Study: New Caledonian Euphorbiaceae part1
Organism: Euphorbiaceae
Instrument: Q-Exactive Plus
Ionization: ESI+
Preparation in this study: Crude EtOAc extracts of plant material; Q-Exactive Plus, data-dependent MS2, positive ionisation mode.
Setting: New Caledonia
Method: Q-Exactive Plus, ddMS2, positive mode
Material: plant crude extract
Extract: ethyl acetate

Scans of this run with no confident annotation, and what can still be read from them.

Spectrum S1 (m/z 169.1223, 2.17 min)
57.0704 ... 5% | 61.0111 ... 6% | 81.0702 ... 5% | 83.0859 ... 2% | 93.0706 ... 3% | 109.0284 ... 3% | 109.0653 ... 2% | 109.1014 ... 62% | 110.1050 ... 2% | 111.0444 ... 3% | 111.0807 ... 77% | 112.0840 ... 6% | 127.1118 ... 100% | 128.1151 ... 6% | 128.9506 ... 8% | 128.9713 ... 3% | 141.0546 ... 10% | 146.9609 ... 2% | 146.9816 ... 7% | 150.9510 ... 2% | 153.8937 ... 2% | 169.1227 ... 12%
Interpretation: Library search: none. Formula: undetermined. By mass alone: 127.1118 C8H15O+, 111.0807 C7H11O+, 109.1014 C8H13+.

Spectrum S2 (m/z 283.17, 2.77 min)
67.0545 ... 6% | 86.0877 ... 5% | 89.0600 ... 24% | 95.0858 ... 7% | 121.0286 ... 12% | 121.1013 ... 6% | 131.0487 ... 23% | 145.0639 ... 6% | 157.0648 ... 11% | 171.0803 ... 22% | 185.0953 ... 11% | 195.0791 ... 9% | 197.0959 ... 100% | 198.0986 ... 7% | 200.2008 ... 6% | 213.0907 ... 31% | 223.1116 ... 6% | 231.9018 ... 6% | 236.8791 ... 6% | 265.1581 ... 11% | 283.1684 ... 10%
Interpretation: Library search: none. Formula: undetermined. By mass alone: 95.0858 C7H11+, 89.0600 C4H9O2+, 67.0545 C5H7+. Commonly read as 89.0600 (polyethylene glycol unit), though other structures fit.

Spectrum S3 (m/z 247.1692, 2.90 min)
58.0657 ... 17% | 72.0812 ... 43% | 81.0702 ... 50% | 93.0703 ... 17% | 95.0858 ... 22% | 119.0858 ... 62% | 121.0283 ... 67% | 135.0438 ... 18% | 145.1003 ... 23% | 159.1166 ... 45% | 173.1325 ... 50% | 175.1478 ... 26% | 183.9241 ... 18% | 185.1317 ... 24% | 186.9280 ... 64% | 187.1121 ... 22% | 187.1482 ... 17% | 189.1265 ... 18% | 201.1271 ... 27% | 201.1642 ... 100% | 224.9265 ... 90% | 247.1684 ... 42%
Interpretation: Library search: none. Formula: undetermined. By mass alone: 173.1325 C13H17+, 119.0858 C9H11+, 81.0702 C6H9+.

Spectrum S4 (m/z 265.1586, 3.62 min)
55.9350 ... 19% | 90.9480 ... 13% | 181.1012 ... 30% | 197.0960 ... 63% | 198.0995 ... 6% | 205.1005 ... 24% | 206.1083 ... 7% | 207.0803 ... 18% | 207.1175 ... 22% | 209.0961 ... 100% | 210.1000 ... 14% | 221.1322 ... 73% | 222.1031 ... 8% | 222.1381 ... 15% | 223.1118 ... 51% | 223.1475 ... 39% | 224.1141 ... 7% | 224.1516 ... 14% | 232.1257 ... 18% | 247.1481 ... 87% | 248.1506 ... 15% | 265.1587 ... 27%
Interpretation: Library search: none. Formula: undetermined.

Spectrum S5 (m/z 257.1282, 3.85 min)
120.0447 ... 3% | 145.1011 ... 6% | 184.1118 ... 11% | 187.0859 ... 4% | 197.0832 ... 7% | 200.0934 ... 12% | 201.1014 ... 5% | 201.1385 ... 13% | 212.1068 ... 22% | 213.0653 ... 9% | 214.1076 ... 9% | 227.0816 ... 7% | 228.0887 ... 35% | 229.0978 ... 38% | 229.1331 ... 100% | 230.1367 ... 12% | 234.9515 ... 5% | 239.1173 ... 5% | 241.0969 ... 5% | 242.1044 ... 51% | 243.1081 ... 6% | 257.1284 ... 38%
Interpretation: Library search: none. Formula: undetermined.

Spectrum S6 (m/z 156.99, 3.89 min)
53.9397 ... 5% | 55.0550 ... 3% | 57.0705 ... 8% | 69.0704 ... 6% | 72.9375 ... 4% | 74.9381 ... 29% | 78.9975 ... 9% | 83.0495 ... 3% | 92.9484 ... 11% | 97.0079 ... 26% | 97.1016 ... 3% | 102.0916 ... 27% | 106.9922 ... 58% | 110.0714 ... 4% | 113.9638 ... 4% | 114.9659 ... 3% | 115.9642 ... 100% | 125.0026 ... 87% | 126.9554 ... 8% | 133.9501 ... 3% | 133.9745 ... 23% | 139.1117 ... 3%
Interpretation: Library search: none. Formula: undetermined.

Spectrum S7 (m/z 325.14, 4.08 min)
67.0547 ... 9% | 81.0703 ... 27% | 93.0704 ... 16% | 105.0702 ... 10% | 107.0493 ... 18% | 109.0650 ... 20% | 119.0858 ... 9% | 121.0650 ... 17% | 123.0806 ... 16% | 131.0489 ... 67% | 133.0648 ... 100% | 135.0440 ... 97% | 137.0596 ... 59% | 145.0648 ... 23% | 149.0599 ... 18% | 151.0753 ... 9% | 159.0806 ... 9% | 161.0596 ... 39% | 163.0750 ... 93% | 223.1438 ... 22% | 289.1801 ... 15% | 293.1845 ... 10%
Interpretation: Possibly a dimer of the ion at 163.0750. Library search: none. Formula: undetermined. By mass alone: 131.0489 C9H7O+, 109.0650 C7H9O+, 81.0703 C6H9+.

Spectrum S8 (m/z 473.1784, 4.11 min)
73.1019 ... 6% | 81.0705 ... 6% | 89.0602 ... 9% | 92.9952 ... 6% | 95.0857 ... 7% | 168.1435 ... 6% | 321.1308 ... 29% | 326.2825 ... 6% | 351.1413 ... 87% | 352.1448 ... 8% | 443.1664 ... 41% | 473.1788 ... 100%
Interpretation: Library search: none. Formula: undetermined. By mass alone: 95.0857 C7H11+, 89.0602 C4H9O2+, 81.0705 C6H9+.

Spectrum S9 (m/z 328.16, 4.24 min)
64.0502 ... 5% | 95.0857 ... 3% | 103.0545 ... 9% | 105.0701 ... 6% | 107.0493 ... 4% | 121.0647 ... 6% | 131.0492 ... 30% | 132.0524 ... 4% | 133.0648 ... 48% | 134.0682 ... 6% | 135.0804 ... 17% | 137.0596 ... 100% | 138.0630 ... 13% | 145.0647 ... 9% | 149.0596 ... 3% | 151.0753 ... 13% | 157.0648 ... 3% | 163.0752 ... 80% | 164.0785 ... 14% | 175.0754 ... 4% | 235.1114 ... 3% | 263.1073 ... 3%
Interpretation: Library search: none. Formula: undetermined. By mass alone: 121.0647 C8H9O+, 105.0701 C8H9+, 103.0545 C8H7+.

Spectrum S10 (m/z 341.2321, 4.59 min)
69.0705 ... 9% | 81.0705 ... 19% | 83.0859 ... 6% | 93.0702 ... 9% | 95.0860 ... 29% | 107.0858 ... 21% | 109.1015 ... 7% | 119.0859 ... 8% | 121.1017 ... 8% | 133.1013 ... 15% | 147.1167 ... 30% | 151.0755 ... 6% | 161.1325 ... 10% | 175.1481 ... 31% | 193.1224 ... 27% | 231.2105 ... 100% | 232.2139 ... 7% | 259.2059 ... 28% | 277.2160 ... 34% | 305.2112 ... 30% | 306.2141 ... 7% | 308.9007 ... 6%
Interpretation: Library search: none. Formula: undetermined. By mass alone: 107.0858 C8H11+, 95.0860 C7H11+, 81.0705 C6H9+.

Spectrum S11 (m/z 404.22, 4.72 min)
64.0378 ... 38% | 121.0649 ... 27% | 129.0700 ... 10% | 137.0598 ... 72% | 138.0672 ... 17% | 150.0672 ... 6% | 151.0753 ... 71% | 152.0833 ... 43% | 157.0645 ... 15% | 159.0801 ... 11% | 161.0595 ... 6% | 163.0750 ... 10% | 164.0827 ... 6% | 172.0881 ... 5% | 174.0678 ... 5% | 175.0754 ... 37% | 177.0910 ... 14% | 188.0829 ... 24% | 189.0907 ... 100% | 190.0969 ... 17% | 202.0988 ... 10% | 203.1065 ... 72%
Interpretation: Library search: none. Formula: undetermined. By mass alone: 129.0700 C10H9+, 121.0649 C8H9O+.

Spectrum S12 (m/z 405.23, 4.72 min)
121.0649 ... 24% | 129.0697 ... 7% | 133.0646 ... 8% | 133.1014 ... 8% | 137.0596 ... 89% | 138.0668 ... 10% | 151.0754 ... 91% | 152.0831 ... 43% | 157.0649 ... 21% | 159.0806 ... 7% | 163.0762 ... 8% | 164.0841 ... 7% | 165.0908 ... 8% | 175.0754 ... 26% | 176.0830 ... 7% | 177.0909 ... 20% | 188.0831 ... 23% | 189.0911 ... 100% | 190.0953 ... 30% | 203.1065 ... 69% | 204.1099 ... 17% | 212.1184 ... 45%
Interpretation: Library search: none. Formula: undetermined. By mass alone: 138.0668 C6H8N3O+, 133.0646 C9H9O+, 121.0649 C8H9O+.

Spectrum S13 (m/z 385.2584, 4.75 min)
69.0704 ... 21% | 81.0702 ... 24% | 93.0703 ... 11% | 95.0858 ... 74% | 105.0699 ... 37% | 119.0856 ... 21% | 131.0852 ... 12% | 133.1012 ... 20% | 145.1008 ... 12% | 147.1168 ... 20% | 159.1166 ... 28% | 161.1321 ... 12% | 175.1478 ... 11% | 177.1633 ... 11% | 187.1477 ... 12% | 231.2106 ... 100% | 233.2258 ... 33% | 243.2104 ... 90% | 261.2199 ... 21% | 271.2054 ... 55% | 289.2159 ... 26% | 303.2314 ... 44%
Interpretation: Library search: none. Formula: undetermined. By mass alone: 159.1166 C12H15+, 105.0699 C8H9+, 95.0858 C7H11+.

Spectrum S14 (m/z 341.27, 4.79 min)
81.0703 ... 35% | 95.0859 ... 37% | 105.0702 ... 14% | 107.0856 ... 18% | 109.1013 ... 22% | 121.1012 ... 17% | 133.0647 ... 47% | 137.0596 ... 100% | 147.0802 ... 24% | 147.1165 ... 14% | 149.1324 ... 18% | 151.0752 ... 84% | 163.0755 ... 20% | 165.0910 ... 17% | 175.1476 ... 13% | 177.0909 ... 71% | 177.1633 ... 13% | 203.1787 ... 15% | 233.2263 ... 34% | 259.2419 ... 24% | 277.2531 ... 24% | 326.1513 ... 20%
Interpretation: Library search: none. Formula: undetermined. By mass alone: 109.1013 C8H13+, 95.0859 C7H11+, 81.0703 C6H9+.

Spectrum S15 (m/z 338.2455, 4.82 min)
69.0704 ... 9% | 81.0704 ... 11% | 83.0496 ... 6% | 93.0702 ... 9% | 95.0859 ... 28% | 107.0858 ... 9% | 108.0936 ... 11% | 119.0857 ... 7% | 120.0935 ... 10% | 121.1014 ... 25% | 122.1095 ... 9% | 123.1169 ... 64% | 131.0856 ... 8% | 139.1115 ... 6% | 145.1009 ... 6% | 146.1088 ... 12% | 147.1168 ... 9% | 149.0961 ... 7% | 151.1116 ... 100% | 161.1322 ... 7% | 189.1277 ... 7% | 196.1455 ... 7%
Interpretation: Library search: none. Formula: undetermined. By mass alone: 151.1116 C10H15O+, 95.0859 C7H11+, 81.0704 C6H9+.

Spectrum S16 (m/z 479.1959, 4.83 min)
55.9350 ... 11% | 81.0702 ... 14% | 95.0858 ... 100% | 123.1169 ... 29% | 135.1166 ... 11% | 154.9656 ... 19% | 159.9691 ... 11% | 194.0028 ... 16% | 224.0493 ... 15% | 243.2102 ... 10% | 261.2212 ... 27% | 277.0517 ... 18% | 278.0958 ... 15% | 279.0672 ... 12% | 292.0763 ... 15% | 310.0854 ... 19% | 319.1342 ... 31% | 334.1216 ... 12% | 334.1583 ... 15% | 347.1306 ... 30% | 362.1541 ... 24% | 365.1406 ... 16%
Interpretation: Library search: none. Formula: undetermined. By mass alone: 95.0858 C7H11+, 81.0702 C6H9+.

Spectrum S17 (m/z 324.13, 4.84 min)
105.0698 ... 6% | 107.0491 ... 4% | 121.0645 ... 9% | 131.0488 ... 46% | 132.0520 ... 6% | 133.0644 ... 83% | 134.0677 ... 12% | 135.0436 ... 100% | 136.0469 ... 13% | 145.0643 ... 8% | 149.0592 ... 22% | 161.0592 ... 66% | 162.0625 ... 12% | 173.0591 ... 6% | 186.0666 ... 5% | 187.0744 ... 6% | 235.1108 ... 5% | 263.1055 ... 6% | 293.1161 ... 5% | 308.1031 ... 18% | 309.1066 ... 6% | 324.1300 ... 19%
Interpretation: Likely calcium adduct ion: CaC15H26NO2S+.

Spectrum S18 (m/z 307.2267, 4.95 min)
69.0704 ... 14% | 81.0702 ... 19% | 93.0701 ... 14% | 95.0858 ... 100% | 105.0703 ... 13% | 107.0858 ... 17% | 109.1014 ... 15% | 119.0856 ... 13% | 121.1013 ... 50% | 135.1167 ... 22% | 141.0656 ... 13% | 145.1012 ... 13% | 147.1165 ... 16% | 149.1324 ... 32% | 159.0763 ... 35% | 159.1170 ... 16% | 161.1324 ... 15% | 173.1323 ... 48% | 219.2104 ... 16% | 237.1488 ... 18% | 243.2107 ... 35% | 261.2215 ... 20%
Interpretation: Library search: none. Formula: undetermined. By mass alone: 173.1323 C13H17+, 149.1324 C11H17+, 95.0858 C7H11+.

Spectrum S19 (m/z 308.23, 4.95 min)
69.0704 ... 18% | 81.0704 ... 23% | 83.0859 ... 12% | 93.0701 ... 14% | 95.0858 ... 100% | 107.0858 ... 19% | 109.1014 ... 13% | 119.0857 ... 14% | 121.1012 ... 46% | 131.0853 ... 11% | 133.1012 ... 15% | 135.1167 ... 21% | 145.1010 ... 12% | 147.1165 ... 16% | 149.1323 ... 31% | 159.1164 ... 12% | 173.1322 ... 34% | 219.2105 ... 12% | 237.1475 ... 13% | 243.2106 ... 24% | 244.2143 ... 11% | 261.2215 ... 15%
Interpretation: C19H31O3+; most likely C19H30O3 as [M+H]+. No structure assigned. The selected precursor is its M+1 isotope peak.

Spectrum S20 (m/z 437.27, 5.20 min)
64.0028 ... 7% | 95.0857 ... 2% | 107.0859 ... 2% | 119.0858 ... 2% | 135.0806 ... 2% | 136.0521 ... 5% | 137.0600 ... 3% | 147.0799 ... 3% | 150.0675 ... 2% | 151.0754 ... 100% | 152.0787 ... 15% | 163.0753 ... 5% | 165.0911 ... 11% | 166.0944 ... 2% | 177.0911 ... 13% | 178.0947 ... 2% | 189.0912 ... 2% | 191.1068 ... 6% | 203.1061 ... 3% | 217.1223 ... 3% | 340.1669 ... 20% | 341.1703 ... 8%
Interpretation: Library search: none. Formula: undetermined.

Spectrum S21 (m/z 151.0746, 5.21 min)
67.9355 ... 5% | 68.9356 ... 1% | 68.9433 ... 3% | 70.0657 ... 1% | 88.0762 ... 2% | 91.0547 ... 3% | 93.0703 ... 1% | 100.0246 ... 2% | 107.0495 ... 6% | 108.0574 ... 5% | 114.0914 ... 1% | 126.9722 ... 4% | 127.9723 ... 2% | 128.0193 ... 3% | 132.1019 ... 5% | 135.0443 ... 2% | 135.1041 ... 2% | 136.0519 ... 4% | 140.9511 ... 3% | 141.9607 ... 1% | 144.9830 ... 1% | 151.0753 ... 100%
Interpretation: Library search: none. Formula: undetermined. By mass alone: 107.0495 C7H7O+, 91.0547 C7H7+, 88.0762 C4H10NO+. Commonly read as 91.0547 (benzyl or tropylium), though other structures fit.

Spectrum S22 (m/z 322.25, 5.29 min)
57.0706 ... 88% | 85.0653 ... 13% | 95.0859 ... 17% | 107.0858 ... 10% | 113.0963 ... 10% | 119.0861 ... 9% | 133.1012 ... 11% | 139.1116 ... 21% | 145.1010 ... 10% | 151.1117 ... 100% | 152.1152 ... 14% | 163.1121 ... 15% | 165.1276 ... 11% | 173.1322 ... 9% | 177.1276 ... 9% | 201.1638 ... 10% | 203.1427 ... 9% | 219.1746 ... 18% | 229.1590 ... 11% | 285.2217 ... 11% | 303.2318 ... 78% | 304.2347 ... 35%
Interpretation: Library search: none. Formula: undetermined. By mass alone: 151.1117 C10H15O+, 139.1116 C9H15O+, 95.0859 C7H11+.
